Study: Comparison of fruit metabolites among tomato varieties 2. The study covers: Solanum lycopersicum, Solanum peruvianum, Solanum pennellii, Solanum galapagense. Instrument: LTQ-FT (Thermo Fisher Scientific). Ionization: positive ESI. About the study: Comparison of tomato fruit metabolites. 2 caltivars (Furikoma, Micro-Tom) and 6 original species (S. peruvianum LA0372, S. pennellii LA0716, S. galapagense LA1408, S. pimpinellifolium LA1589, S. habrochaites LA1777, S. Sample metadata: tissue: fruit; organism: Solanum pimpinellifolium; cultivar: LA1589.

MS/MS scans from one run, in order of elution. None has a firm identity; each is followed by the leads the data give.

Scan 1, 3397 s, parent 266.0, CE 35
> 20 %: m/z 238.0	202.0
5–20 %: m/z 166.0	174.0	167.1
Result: Reads as inorganic or metal-containing ion. Confidence 0.65.

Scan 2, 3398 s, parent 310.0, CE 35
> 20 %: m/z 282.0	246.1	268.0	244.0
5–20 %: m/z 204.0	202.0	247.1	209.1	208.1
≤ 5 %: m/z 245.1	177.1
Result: Reads as inorganic or metal-containing ion. A better scan would help confirm this. Confidence 0.78.

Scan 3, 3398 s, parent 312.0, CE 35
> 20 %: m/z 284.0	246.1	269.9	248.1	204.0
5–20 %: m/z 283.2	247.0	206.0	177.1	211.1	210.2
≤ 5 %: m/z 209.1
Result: Reads as inorganic or metal-containing ion. A better scan would help confirm this. Confidence 0.78.

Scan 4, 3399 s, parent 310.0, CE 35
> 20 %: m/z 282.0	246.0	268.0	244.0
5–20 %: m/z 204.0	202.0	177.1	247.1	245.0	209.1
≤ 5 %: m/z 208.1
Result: Reads as inorganic or metal-containing ion. A better scan would help confirm this. Confidence 0.78.

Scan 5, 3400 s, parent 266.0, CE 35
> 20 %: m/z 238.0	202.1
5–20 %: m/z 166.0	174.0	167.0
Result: Reads as inorganic or metal-containing ion. A better scan would help confirm this. Confidence 0.78.

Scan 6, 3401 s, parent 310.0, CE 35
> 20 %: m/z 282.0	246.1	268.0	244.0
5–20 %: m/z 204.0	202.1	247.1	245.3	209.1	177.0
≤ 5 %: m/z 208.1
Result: Reads as inorganic or metal-containing ion. A better scan would help confirm this. Confidence 0.78.

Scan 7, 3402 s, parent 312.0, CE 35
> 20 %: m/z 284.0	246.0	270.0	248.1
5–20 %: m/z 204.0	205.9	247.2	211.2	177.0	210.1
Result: Reads as inorganic or metal-containing ion. A better scan would help confirm this. Confidence 0.78.

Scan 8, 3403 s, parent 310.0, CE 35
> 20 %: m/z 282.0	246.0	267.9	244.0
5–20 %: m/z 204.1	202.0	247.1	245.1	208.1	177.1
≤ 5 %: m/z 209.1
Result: Reads as inorganic or metal-containing ion. A better scan would help confirm this. Confidence 0.78.
